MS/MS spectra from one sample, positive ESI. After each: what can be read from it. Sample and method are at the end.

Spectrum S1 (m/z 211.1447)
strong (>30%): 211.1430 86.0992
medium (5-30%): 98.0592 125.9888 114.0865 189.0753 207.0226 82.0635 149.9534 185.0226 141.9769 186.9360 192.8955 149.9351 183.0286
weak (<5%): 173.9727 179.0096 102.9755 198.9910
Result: C11H19N2O2+; most likely C11H18N2O2 as [M+H]+. No structure assigned. RT 618 s.

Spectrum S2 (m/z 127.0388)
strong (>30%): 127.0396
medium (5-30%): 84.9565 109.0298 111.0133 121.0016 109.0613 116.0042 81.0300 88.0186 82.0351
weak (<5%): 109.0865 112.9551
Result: Ion formula probably C6H7O3+. RT 633 s.

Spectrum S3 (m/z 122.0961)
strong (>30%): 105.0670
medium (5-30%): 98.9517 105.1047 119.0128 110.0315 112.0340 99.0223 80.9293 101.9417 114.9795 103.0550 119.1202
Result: Ion formula C8H12N+; adduct and structure open. A better scan would help confirm this. RT 620 s.

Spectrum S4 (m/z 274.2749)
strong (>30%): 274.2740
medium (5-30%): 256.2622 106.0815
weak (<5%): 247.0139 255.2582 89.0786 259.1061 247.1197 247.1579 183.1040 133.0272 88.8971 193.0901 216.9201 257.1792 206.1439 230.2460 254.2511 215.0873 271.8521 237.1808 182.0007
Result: C16H36NO2+; most likely C16H35NO2 as [M+H]+. No structure assigned. RT 693 s.

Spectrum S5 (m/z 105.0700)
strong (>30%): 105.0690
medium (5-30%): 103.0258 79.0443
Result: Ion formula C8H9+; adduct and structure open. A better scan would help confirm this. RT 696 s.

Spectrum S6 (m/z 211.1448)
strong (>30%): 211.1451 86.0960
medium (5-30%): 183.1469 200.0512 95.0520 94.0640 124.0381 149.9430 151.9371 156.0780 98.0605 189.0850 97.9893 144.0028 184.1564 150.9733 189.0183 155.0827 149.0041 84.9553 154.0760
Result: C11H19N2O2+; most likely C11H18N2O2 as [M+H]+. No structure assigned. RT 652 s.

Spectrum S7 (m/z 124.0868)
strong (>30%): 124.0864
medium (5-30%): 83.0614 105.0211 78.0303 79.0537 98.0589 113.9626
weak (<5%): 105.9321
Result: Ion formula probably C6H10N3+. RT 679 s.

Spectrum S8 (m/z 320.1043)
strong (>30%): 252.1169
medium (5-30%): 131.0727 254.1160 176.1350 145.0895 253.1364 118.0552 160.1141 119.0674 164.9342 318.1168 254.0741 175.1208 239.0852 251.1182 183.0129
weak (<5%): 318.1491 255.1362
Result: Ion formula C15H20ClNNaO3+; adduct and structure open. A better scan would help confirm this. RT 698 s.

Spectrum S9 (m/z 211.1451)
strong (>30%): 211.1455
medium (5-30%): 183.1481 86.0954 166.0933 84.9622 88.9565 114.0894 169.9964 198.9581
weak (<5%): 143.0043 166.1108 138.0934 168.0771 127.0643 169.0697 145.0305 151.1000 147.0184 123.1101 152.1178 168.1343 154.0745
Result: C11H19N2O2+; most likely C11H18N2O2 as [M+H]+. No structure assigned. RT 683 s.

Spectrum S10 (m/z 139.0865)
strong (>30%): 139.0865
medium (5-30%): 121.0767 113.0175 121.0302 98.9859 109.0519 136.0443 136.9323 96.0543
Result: C7H11N2O+; most likely C7H10N2O as [M+H]+. No structure assigned. RT 628 s.

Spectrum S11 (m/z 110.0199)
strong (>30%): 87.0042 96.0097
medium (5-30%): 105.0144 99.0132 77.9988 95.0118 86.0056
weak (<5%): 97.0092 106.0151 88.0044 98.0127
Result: Probably not a sample metabolite as such: magnesium adduct ion, MgC2H7O2Na+. A better scan would help confirm this. Confidence 0.79. RT 612 s.

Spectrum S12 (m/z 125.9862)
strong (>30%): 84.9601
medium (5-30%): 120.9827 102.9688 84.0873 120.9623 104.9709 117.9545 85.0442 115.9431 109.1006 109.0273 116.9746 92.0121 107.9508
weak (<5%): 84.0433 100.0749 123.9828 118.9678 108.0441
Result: Probably not a sample metabolite as such: calcium adduct ion, CaC3H4NO2+. Confidence 0.65. RT 615 s.

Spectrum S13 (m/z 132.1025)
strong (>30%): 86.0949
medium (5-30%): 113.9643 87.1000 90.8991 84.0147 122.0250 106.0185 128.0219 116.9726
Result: Ion formula C6H14NO2+; adduct and structure open. A better scan would help confirm this. RT 639 s.

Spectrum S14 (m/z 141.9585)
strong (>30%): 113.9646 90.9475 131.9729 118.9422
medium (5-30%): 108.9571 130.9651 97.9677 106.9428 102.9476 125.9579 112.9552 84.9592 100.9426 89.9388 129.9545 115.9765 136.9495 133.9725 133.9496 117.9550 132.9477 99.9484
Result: Reads as inorganic or metal-containing ion. Confidence 0.80. RT 607 s.

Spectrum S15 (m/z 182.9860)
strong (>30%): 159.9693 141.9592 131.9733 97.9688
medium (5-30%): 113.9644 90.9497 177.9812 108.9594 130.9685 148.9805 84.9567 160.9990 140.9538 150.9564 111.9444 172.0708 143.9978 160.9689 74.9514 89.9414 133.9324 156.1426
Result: Reads as inorganic or metal-containing ion. A better scan would help confirm this. Confidence 0.78. RT 661 s.

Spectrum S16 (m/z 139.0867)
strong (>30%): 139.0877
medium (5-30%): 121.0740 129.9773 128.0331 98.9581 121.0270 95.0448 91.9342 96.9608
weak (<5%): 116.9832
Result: C7H11N2O+; most likely C7H10N2O as [M+H]+. No structure assigned. RT 659 s.

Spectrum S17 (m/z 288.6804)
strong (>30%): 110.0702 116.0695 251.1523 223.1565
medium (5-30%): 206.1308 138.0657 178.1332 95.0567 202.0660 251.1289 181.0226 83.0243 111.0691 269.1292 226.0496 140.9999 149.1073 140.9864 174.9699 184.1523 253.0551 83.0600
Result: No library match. No confident formula. Fragments with one fitting formula: 83.0600 C4H7N2+, 83.0243 C3H3N2O+. RT 672 s.

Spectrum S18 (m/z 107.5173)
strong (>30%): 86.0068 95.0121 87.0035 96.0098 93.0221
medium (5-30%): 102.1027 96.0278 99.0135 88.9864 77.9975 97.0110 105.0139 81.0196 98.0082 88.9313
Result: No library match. No confident formula. RT 611 s.

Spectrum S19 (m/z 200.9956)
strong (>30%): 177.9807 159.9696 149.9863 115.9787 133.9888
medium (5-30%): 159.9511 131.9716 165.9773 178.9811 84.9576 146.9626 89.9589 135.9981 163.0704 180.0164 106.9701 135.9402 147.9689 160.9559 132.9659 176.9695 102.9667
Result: Reads as inorganic or metal-containing ion. Confidence 0.80. RT 610 s.

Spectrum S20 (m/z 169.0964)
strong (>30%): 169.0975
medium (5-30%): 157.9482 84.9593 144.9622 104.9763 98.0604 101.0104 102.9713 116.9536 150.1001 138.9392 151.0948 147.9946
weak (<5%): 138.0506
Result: Ion formula probably C8H13N2O2+. A better scan would help confirm this. RT 656 s.

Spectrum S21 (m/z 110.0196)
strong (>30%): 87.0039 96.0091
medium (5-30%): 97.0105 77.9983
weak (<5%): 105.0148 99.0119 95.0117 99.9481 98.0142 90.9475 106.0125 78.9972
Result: Probably not a sample metabolite as such: magnesium adduct ion, MgC2H7O2Na+. Confidence 0.81. RT 654 s.

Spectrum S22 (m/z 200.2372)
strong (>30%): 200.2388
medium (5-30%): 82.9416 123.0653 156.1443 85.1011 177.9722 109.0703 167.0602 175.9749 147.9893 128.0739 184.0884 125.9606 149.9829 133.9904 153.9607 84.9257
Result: Ion formula probably C13H30N+. A better scan would help confirm this. RT 699 s.

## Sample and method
Organism or sample type: Escherichia coli
MS platform: maXis 4G
Preparation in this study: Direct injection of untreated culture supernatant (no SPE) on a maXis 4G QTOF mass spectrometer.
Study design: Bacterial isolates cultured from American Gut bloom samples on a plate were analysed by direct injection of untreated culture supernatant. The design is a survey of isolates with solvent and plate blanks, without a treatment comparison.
Run details: method: direct injection, maXis 4G; extract: untreated, no SPE; setting: American Gut bloom isolates; material: culture supernatant
Title: AMG Bloom Attack untreated supernatant
Repository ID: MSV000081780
